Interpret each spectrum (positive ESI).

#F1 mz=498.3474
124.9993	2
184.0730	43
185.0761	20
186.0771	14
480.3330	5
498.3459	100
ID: Best ion formula, uncertain: C24H51NO7P+. What was isolated is the M+2 isotope of that ion. RT = 1.5 min

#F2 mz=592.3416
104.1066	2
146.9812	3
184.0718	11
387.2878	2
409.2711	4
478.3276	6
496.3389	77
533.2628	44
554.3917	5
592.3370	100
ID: Likely formula C30H52NO7P ([M+Na]+, ion C30H52NNaO7P+). Class: Glycerophospholipids. RT = 1.6 min.
Fragment ions: 146.9812 C2H5NaO4P+ | 533.2628 C27H43NaO7P+ loss of C3H9N | 592.3370 C30H52NNaO7P+ precursor

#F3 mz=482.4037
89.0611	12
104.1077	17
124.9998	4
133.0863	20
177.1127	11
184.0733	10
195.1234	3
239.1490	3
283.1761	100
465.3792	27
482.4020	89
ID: By mass alone: 133.0863 C6H13O3+, 104.1077 C5H14NO+. RT = 2.0 min

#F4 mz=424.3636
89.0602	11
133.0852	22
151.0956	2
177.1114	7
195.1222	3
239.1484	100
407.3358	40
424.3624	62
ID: [M+NH4]+ of C22H46O6; probably Laureth-5, CCCCCCCCCCCCOCCOCCOCCOCCOCCO or a near isomer. Class: Organooxygen compounds. RT = 1.8 min.
Chance of each structure for C22H46O6 [M+NH4]+: Laureth-5, CCCCCCCCCCCCOCCOCCOCCOCCOCCO (78%) | CCCCCCCCCCC(C)OCCOCCOCCOCCOCCO (4%) | other (18%)
Fragment ions: 239.1484 C10H23O6+ | 407.3358 C22H47O6+ loss of NH3 | 424.3624 C22H50NO6+ precursor

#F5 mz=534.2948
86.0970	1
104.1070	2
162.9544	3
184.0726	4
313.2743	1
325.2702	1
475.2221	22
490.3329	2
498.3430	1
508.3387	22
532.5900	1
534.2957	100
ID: Probably LPC 16:0, C24H50NO7P, as [M+K]+. A better scan would help confirm this. RT = 1.5 min.
Fragment ions: 104.1070 C5H14NO+ | 313.2743 C19H37O3+ | 475.2221 C21H41KO7P+ loss of C3H9N | 534.2957 C24H50KNO7P+ precursor

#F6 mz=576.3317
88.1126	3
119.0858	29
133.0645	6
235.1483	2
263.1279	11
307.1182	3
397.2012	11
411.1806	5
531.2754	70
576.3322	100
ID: Tentative formulas, best first: C28H51NO9P+ (95% of fragment height); C35H46NO6+ (95% of fragment height). Mass differences fit C2H7N to 531.2754. By mass alone: 119.0858 C9H11+. RT = 2.1 min

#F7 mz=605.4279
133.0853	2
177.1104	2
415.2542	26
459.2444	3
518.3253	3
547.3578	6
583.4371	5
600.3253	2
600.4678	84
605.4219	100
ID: Best ion formula, uncertain: C30H62NaO10+. This ion alone may not settle the call. RT = 1.6 min

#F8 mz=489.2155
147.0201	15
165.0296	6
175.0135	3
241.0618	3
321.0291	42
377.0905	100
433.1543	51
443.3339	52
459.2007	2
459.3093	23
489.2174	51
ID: Best ion formula, uncertain: C23H39O7P2+. This ion alone may not settle the call. RT = 2.1 min.
Fragment ions: 147.0201 C5H8O3P+ | 321.0291 C11H15O7P2+ | 377.0905 C15H23O7P2+ | 433.1543 C19H31O7P2+ loss of C4H8 | 489.2174 C23H39O7P2+ precursor

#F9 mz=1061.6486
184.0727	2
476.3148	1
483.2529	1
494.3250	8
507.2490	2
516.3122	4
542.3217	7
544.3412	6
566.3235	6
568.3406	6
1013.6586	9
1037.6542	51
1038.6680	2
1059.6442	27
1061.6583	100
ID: Best ion formula, uncertain: C52H100N2NaO14P2+. This ion alone may not settle the call. RT = 1.2 min

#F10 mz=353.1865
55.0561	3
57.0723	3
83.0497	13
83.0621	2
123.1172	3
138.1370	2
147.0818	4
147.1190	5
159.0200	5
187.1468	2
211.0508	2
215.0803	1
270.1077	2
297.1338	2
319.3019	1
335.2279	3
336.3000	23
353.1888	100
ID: By mass alone: 123.1172 C9H15+, 83.0497 C5H7O+. RT = 2.1 min

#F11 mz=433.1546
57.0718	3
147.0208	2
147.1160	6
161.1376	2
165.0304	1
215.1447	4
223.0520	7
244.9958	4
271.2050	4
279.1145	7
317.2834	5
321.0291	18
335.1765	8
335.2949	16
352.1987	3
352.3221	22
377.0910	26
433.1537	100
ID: Mass differences fit C4H8 to 377.0910, H3PO4 to 335.1765. RT = 2.1 min

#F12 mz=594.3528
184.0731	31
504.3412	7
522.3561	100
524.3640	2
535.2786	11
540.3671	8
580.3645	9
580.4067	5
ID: Probably LPC 22:4, C30H54NO7P, as [M+Na]+. This ion alone may not settle the call. RT = 1.9 min.
Fragment ions: 535.2786 C27H45NaO7P+ loss of C3H9N

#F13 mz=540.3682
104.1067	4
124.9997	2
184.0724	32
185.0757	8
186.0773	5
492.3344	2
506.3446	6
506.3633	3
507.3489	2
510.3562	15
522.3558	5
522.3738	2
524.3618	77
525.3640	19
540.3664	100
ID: Likely formula C26H54NO8P ([M+H]+, ion C26H55NO8P+). RT = 1.8 min

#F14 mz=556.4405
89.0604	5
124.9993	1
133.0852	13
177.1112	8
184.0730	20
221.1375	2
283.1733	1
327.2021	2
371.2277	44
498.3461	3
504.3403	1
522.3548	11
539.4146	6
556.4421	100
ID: Mass differences fit NH3 to 539.4146. By mass alone: 89.0604 C4H9O2+. RT = 1.6 min

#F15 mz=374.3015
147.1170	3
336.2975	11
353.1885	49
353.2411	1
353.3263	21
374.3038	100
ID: Best ion formula, uncertain: C22H41NNaO2+. This ion alone may not settle the call. RT = 2.1 min

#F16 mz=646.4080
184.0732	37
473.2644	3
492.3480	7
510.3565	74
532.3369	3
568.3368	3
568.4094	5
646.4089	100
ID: Tentative formulas, best first: C33H61NO9P+ (97% of fragment height). RT = 2.0 min

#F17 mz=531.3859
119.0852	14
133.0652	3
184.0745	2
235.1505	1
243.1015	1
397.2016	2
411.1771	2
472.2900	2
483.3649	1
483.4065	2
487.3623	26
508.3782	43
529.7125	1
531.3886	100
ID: Best ion formula, uncertain: C27H56NaO8+. This ion alone may not settle the call. RT = 2.1 min

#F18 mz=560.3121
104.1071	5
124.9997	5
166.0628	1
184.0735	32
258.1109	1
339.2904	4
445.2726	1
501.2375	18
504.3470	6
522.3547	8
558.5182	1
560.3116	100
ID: Probably LPC 18:1, C26H52NO7P, as [M+K]+. RT = 1.8 min.
Fragment ions: 104.1071 C5H14NO+ | 339.2904 C21H39O3+ | 501.2375 C23H43KO7P+ loss of C3H9N | 504.3470 C26H51NO6P+ loss of HKO | 560.3116 C26H52KNO7P+ precursor

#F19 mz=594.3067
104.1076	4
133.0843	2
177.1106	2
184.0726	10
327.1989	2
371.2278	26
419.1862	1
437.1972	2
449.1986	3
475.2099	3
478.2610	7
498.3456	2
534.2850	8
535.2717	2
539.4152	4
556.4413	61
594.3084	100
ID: Mass differences fit C2H4O2 to 534.2850. By mass alone: 104.1076 C5H14NO+. RT = 1.6 min

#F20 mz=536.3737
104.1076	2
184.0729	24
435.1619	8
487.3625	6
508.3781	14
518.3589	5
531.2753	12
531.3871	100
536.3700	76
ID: Composition C27H55NO7P+; not identified further. A better scan would help confirm this. RT = 2.1 min

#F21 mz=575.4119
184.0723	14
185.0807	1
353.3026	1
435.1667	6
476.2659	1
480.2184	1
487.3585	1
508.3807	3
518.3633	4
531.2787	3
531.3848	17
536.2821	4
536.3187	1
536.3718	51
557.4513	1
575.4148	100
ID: Best ion formula, uncertain: C29H60NaO9+. This ion alone may not settle the call. RT = 2.1 min

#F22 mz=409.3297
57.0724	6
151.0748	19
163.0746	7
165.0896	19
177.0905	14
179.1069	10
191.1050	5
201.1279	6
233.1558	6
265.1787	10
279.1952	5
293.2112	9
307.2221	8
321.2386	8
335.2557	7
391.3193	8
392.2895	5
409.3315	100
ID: Best ion formula, uncertain: C25H45O4+. A better scan would help confirm this. RT = 2.0 min

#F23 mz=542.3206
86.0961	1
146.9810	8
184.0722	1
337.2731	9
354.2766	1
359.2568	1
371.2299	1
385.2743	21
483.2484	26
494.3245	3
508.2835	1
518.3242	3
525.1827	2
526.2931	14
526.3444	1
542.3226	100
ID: Tentatively the lipid LPC 18:2 (C26H50NO7P, [M+Na]+). RT = 1.2 min.
Fragment ions: 146.9810 C2H5NaO4P+ | 385.2743 C25H37O3+ | 483.2484 C23H41NaO7P+ loss of C3H9N | 526.2931 C25H46NNaO7P+ loss of CH4 | 542.3226 C26H50NNaO7P+ precursor

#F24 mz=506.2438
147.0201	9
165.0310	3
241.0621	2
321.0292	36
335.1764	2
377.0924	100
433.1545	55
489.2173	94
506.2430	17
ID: Likely formula C23H38O7P2 ([M+NH4]+, ion C23H42NO7P2+). RT = 2.2 min.
Chance of each structure for C23H38O7P2 [M+NH4]+: CC(C)(C)c1cc(C(C)(C)C)c(OP2OCC3(CO2)COP(=O)(O)OC3)c(C(C)(C)C)c1 (in silico) (18%) | other (82%)
Fragment ions: 147.0201 C5H8O3P+ | 321.0292 C11H15O7P2+ | 377.0924 C15H23O7P2+ | 433.1545 C19H31O7P2+ loss of C4H11N | 489.2173 C23H39O7P2+ loss of NH3 | 506.2430 C23H42NO7P2+ precursor

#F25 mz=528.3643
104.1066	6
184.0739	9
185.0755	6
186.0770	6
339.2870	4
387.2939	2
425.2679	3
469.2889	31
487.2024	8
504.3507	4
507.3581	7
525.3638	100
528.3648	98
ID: Mass differences fit C3H9N to 469.2889. By mass alone: 104.1066 C5H14NO+. RT = 1.9 min

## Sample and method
Organism or sample type: Mus musculus
Preparation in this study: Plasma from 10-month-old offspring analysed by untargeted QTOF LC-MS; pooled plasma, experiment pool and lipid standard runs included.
Material: plasma
Treatment: maternal Western high-fat diet, no BPA
Time: 10 months
Study: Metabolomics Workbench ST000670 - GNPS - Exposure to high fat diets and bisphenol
